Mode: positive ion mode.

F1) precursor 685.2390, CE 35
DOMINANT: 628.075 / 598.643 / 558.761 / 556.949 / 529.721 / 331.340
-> Best ion formula, uncertain: C24H45O22+. Much of the strong signal is not assigned to this ion. RT 12.9 min.

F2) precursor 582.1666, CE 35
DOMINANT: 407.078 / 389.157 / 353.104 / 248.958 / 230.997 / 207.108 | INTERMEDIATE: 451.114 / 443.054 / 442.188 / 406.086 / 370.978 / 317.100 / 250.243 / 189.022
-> Candidate ion formulas, none certain: C30H27F3N3O4S+ (score 0.48, explains 83%). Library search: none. RT 30.4 min.

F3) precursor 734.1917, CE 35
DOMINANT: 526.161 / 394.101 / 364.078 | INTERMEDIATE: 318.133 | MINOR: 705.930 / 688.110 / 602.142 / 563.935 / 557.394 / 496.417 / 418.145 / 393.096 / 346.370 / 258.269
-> Candidate ion formulas, none certain: C33H36NO18+ (score 0.68, explains 62%); C37H36NO13S+ (score 0.10, explains 66%). If C33H36NO18+: fragment formulas: 393.096 C22H17O7+, 318.133 C17H20NO5+. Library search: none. RT 25.2 min.

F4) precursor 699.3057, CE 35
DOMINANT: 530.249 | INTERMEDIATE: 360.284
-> Candidate ion formulas, none certain: C24H52N4O17P+ (score 0.58, explains 86%). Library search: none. RT 25.1 min.

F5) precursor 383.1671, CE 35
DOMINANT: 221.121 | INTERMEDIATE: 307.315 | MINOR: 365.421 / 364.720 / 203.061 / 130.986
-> Candidate ion formulas, none certain: C23H27O3S+ (score 0.09, explains 35%). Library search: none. RT 29.1 min.

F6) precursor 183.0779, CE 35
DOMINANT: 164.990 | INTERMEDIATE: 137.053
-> Best ion formula, uncertain: C6H16O4P+. Much of the strong signal is not assigned to this ion. RT 24.0 min.

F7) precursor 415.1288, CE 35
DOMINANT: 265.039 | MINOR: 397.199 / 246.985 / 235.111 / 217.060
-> Candidate ion formulas, none certain: C24H19N2O5+ (score 0.54, explains 66%). The first would be C24H18N2O5 as [M+H]+. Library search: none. RT 20.3 min.

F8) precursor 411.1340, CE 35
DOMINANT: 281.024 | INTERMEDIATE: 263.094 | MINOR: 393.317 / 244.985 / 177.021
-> Candidate ion formulas, none certain: C25H19N2O4+ (score 0.71, explains 80%). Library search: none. RT 31.5 min.

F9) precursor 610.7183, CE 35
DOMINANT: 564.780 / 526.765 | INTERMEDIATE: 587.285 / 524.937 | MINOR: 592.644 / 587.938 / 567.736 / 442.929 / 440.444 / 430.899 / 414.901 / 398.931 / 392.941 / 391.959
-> Likely inorganic or metal-containing ion. RT 11.3 min.

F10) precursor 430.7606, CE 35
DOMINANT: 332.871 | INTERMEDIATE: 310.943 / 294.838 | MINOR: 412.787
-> Likely inorganic or metal-containing ion. RT 10.7 min.

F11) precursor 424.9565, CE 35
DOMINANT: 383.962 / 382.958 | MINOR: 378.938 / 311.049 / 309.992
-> Likely inorganic or metal-containing ion. RT 10.2 min.

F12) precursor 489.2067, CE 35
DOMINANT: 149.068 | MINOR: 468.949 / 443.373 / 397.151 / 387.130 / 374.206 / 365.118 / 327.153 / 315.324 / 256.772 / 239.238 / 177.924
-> Candidate ion formulas, none certain: C21H33N2O11+ (score 0.21, explains 71%). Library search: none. RT 20.0 min.

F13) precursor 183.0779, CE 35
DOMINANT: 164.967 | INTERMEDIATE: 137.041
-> Best ion formula, uncertain: C6H16O4P+. Much of the strong signal is not assigned to this ion. RT 24.0 min.

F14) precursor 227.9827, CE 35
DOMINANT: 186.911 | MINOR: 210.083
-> Likely inorganic or metal-containing ion. A better scan would help confirm this. RT 8.8 min.

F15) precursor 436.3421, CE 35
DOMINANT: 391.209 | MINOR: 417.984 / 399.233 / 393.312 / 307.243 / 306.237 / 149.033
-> Best ion formula, uncertain: C26H46NO4+. Much of the strong signal is not assigned to this ion. RT 30.4 min.

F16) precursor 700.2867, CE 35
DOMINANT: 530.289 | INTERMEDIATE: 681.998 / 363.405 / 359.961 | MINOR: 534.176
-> No confident formula. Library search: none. RT 19.8 min.

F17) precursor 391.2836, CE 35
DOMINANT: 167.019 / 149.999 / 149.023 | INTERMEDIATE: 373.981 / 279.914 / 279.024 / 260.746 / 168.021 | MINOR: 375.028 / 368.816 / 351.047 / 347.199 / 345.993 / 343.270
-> Best ion formula, uncertain: C24H39O4+. Much of the strong signal is not assigned to this ion. RT 9.1 min.

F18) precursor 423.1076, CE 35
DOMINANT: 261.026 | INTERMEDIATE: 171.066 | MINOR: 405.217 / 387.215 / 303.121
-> No confident formula. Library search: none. RT 25.7 min.

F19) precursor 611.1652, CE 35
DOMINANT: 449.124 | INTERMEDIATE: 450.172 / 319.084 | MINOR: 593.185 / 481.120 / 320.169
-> Candidate ion formulas, none certain: C33H27N2O10+ (score 0.13, explains 83%). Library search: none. RT 27.0 min.

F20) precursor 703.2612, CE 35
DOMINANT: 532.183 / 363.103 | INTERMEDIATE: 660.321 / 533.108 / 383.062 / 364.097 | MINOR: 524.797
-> Candidate ion formulas, none certain: C36H39N4O11+ (score 0.08, explains 81%). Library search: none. RT 21.7 min.

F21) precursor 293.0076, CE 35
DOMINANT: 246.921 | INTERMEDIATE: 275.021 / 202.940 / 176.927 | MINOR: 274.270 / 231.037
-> Likely inorganic or metal-containing ion. RT 16.4 min.

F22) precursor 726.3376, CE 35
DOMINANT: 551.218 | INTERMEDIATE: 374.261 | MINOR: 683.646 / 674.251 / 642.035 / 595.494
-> No confident formula. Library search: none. RT 28.3 min.

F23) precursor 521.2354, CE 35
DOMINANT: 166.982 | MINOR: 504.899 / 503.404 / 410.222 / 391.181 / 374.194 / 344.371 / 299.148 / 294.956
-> No confident formula. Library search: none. RT 27.9 min.

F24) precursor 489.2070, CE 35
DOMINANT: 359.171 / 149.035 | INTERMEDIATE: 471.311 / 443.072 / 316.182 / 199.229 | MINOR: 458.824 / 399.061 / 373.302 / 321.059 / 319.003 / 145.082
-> No confident formula. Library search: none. RT 21.8 min.

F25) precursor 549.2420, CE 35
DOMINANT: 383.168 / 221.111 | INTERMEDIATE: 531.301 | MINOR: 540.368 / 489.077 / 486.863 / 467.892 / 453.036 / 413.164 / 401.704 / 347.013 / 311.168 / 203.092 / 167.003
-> Candidate ion formulas, none certain: C23H41N4O7S2+ (score 0.17, explains 63%); C31H37N2O5S+ (score 0.15, explains 59%). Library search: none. RT 29.0 min.

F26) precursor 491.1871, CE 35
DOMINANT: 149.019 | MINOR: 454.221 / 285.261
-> Candidate ion formulas, none certain: C20H31N2O12+ (score 0.72, explains 58%). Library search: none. RT 12.8 min.

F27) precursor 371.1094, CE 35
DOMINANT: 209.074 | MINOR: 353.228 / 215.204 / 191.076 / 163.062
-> Candidate ion formulas, none certain: C16H23N2O4S2+ (score 0.29, explains 67%). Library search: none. RT 25.9 min.

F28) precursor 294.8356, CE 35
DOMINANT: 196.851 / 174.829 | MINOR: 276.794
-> Likely inorganic or metal-containing ion. RT 10.7 min.

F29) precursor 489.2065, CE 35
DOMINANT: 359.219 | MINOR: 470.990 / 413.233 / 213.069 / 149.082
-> No confident formula. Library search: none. RT 20.9 min.

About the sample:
Listed for the study as a whole: Petroselinum crispum, blank sample
Mass spectrometer: LTQ-FT (Thermo Fisher Scientific)
Sample: tissue: root; organism: Petroselinum crispum; cultivar: Paramount
Project: LC-MS analysis of parsley
